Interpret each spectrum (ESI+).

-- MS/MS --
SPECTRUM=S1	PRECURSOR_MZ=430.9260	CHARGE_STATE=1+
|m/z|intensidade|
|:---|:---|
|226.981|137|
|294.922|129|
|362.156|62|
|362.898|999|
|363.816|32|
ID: Reads as inorganic or metal-containing ion. RT 1.4 min.

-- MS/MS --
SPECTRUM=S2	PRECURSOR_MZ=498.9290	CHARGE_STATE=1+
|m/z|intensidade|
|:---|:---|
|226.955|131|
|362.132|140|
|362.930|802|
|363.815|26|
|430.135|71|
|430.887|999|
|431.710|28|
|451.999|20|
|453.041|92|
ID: Reads as inorganic or metal-containing ion. RT 1.4 min.

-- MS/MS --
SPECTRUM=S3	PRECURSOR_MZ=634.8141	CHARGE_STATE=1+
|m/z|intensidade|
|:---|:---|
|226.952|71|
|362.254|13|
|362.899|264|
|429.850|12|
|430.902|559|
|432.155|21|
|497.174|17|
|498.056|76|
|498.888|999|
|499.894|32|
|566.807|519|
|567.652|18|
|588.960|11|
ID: Reads as inorganic or metal-containing ion. RT 1.5 min.

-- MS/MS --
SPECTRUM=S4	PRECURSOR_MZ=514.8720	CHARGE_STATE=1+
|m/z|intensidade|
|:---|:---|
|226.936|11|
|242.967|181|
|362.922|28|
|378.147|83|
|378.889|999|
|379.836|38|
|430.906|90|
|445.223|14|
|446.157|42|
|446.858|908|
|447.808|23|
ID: Reads as inorganic or metal-containing ion. RT 1.6 min.

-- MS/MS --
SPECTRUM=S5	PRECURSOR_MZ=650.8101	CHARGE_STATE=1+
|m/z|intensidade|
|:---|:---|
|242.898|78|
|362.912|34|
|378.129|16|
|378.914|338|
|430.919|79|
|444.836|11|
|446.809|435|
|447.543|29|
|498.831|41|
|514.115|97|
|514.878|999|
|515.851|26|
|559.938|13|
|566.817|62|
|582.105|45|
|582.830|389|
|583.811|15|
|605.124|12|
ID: Reads as inorganic or metal-containing ion. RT 1.6 min.

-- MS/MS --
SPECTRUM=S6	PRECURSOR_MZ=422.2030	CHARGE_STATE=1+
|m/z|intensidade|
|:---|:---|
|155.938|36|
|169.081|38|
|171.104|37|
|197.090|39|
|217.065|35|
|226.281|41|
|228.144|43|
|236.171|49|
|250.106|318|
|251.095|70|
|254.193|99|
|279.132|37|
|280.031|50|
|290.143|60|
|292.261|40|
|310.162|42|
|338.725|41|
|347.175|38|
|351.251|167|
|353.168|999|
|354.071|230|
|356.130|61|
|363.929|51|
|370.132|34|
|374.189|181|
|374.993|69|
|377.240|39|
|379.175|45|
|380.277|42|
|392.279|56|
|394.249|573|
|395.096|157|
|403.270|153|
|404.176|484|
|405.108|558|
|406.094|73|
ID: [M+H]+ of C18H22F3N9; best candidate, uncertain: CCNc1nc(Nc2cc(C(C)(C)n3nccn3)nn2C2CC2)ncc1C(F)(F)F. Much of the strong signal is not assigned to this ion. RT 4.0 min.

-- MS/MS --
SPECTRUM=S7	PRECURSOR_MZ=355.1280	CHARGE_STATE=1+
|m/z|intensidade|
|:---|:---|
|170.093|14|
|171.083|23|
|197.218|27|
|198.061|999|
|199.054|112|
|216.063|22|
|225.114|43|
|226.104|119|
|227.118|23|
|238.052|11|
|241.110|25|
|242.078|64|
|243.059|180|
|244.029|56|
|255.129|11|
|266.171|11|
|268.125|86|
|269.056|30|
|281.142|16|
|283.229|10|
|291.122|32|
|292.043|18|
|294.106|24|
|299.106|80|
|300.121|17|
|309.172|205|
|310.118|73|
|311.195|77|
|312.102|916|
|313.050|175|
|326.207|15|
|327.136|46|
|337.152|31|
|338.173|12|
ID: Tentative composition C19H19N2O5+. A better scan would help confirm this. Much of the strong signal is not assigned to this ion. RT 16.1 min.

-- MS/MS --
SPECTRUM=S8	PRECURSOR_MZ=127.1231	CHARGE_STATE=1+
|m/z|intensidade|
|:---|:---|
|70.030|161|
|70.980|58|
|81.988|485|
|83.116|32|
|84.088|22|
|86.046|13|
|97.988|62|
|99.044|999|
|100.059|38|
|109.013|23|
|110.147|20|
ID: Tentative composition C7H15N2+. Much of the strong signal is not assigned to this ion. RT 19.5 min.

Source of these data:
Organism: Trichophyton erinacei
Acquired on: Orbitrap Fusion
Strain: IMI 101051
Material: culture broth extract
Extract: HP-20 resin, acetone eluate
Medium: Sabouraud dextrose broth
Data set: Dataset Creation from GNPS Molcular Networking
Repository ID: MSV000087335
